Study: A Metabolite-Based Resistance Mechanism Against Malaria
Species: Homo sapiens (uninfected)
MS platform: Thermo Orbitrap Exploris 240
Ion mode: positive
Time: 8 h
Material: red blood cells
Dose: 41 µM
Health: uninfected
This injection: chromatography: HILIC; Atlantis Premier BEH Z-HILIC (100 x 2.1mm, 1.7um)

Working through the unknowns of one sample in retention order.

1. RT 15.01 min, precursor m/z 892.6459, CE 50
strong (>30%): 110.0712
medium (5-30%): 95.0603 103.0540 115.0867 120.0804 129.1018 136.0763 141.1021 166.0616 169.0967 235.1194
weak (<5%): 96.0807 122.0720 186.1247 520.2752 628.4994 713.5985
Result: Small ions: 169.0967 C8H13N2O2+, 141.1021 C7H13N2O+, 129.1018 C6H13N2O+, 120.0804 C8H10N+, 115.0867 C5H11N2O+, 110.0712 C5H8N3+, 103.0540 C8H7+, 95.0603 C5H7N2+. Possible markers: 120.0804 (phenylalanine immonium), 110.0712 (histidine immonium). The spectrum may be mixed.

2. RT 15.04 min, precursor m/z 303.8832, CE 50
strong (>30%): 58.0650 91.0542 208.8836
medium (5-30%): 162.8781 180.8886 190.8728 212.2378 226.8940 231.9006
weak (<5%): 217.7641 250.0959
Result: Small ions: 91.0542 C7H7+, 58.0650 C3H8N+. Possible markers: 91.0542 (benzyl or tropylium). The spectrum may be mixed.

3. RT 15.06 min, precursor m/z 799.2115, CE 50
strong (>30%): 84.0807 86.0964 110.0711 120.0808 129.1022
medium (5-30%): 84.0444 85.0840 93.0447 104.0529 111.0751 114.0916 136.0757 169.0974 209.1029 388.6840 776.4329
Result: Small ions: 169.0974 C8H13N2O2+, 136.0757 C8H10NO+, 129.1022 C6H13N2O+, 120.0808 C8H10N+, 114.0916 C6H12NO+, 110.0711 C5H8N3+, 93.0447 C5H5N2+, 86.0964 C5H12N+, 84.0807 C5H10N+, 84.0444 C4H6NO+. Possible markers: 120.0808 (phenylalanine immonium), 110.0711 (histidine immonium), 86.0964 (leucine or isoleucine immonium). The spectrum may be mixed.

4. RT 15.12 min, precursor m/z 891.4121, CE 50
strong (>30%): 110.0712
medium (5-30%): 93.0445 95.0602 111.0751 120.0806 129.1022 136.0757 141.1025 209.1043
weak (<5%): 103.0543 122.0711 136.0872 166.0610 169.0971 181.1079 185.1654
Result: Small ions: 141.1025 C7H13N2O+, 136.0757 C8H10NO+, 129.1022 C6H13N2O+, 120.0806 C8H10N+, 110.0712 C5H8N3+, 95.0602 C5H7N2+, 93.0445 C5H5N2+. Possible markers: 120.0806 (phenylalanine immonium), 110.0712 (histidine immonium). The spectrum may be mixed.

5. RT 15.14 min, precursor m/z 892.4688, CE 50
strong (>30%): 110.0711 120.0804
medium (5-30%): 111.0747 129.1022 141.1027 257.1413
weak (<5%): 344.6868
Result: Small ions: 129.1022 C6H13N2O+, 120.0804 C8H10N+, 110.0711 C5H8N3+. Possible markers: 120.0804 (phenylalanine immonium), 110.0711 (histidine immonium). The spectrum may be mixed.

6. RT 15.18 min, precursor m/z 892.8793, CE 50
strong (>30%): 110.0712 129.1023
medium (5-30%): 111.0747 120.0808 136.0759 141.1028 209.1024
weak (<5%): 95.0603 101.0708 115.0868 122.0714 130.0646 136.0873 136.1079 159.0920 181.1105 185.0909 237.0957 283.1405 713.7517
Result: Small ions: 136.0759 C8H10NO+, 129.1023 C6H13N2O+, 120.0808 C8H10N+, 110.0712 C5H8N3+. Possible markers: 120.0808 (phenylalanine immonium), 110.0712 (histidine immonium). The spectrum may be mixed.

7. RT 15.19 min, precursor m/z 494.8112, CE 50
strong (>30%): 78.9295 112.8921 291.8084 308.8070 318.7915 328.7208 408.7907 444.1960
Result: Reads as inorganic or metal-containing ion.

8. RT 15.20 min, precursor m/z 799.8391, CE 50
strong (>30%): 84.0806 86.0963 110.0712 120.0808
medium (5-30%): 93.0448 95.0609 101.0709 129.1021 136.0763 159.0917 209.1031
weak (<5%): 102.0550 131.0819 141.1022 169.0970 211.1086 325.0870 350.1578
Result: Small ions: 159.0917 C10H11N2+, 129.1021 C6H13N2O+, 120.0808 C8H10N+, 110.0712 C5H8N3+, 101.0709 C4H9N2O+, 93.0448 C5H5N2+, 86.0963 C5H12N+, 84.0806 C5H10N+. Possible markers: 120.0808 (phenylalanine immonium), 110.0712 (histidine immonium), 86.0963 (leucine or isoleucine immonium). The spectrum may be mixed.

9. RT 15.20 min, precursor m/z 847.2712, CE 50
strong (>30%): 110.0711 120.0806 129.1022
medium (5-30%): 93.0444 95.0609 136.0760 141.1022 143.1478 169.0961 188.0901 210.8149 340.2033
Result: Small ions: 141.1022 C7H13N2O+, 136.0760 C8H10NO+, 129.1022 C6H13N2O+, 120.0806 C8H10N+, 110.0711 C5H8N3+, 93.0444 C5H5N2+. Possible markers: 120.0806 (phenylalanine immonium), 110.0711 (histidine immonium).

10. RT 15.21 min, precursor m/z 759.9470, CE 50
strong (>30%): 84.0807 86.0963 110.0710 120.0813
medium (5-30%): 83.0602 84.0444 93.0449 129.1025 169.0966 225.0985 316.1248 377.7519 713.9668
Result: Small ions: 169.0966 C8H13N2O2+, 129.1025 C6H13N2O+, 110.0710 C5H8N3+, 93.0449 C5H5N2+, 86.0963 C5H12N+, 84.0807 C5H10N+, 84.0444 C4H6NO+, 83.0602 C4H7N2+. Possible markers: 110.0710 (histidine immonium), 86.0963 (leucine or isoleucine immonium), 84.0807 (lysine or pipecolate immonium). The spectrum may be mixed.

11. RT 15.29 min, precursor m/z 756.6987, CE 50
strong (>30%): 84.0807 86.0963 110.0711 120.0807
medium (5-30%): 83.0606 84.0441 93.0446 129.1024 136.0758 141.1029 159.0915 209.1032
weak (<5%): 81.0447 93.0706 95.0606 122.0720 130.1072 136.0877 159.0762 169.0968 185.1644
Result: Small ions: 159.0915 C10H11N2+, 136.0758 C8H10NO+, 129.1024 C6H13N2O+, 120.0807 C8H10N+, 110.0711 C5H8N3+, 93.0446 C5H5N2+, 86.0963 C5H12N+, 84.0807 C5H10N+, 84.0441 C4H6NO+, 83.0606 C4H7N2+. Possible markers: 120.0807 (phenylalanine immonium), 110.0711 (histidine immonium), 86.0963 (leucine or isoleucine immonium).

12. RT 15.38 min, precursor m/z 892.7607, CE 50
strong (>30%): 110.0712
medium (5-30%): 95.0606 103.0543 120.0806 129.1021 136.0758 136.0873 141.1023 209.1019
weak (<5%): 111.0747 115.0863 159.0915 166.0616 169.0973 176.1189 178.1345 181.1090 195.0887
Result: Small ions: 141.1023 C7H13N2O+, 136.0758 C8H10NO+, 129.1021 C6H13N2O+, 120.0806 C8H10N+, 110.0712 C5H8N3+, 103.0543 C8H7+, 95.0606 C5H7N2+. Possible markers: 120.0806 (phenylalanine immonium), 110.0712 (histidine immonium). The spectrum may be mixed.

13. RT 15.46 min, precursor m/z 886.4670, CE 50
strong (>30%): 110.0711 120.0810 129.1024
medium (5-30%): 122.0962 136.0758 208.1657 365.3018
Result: Small ions: 136.0758 C8H10NO+, 129.1024 C6H13N2O+, 122.0962 C8H12N+, 120.0810 C8H10N+, 110.0711 C5H8N3+. Possible markers: 136.0758 (tyrosine immonium), 120.0810 (phenylalanine immonium), 110.0711 (histidine immonium). The spectrum may be mixed.

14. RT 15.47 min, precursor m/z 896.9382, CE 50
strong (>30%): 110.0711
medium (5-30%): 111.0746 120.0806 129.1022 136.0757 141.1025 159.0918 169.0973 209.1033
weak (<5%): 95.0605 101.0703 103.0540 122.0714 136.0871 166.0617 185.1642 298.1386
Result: Small ions: 169.0973 C8H13N2O2+, 159.0918 C10H11N2+, 141.1025 C7H13N2O+, 136.0757 C8H10NO+, 129.1022 C6H13N2O+, 120.0806 C8H10N+, 110.0711 C5H8N3+. Possible markers: 120.0806 (phenylalanine immonium), 110.0711 (histidine immonium). The spectrum may be mixed.

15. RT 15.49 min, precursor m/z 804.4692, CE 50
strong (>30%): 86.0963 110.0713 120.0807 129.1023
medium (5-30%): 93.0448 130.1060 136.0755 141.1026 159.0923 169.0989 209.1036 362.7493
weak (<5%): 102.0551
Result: Small ions: 136.0755 C8H10NO+, 129.1023 C6H13N2O+, 120.0807 C8H10N+, 110.0713 C5H8N3+, 93.0448 C5H5N2+, 86.0963 C5H12N+. Possible markers: 120.0807 (phenylalanine immonium), 110.0713 (histidine immonium), 86.0963 (leucine or isoleucine immonium).

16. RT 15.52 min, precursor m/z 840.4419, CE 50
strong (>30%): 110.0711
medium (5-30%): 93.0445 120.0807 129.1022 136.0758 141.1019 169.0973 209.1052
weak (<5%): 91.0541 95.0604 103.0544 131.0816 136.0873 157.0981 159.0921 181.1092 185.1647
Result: Small ions: 169.0973 C8H13N2O2+, 141.1019 C7H13N2O+, 136.0758 C8H10NO+, 129.1022 C6H13N2O+, 120.0807 C8H10N+, 110.0711 C5H8N3+, 93.0445 C5H5N2+. Possible markers: 120.0807 (phenylalanine immonium), 110.0711 (histidine immonium). The spectrum may be mixed.

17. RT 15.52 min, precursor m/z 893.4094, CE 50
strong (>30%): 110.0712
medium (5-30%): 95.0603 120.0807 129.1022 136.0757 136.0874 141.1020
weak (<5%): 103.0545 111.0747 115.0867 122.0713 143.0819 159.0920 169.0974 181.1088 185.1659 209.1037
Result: Small ions: 141.1020 C7H13N2O+, 136.0757 C8H10NO+, 129.1022 C6H13N2O+, 120.0807 C8H10N+, 110.0712 C5H8N3+, 95.0603 C5H7N2+. Possible markers: 120.0807 (phenylalanine immonium), 110.0712 (histidine immonium). The spectrum may be mixed.

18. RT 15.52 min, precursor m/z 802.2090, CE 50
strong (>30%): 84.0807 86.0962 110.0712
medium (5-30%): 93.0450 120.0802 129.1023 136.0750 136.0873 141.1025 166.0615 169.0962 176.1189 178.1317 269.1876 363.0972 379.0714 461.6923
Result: Small ions: 141.1025 C7H13N2O+, 129.1023 C6H13N2O+, 120.0802 C8H10N+, 110.0712 C5H8N3+, 93.0450 C5H5N2+, 86.0962 C5H12N+, 84.0807 C5H10N+. Possible markers: 120.0802 (phenylalanine immonium), 110.0712 (histidine immonium), 86.0962 (leucine or isoleucine immonium). The spectrum may be mixed.

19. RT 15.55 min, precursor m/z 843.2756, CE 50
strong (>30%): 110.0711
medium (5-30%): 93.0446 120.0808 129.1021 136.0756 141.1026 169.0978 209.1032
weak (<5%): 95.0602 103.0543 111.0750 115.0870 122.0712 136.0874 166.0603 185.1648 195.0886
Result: Small ions: 136.0756 C8H10NO+, 129.1021 C6H13N2O+, 120.0808 C8H10N+, 110.0711 C5H8N3+, 93.0446 C5H5N2+. Possible markers: 120.0808 (phenylalanine immonium), 110.0711 (histidine immonium). The spectrum may be mixed.
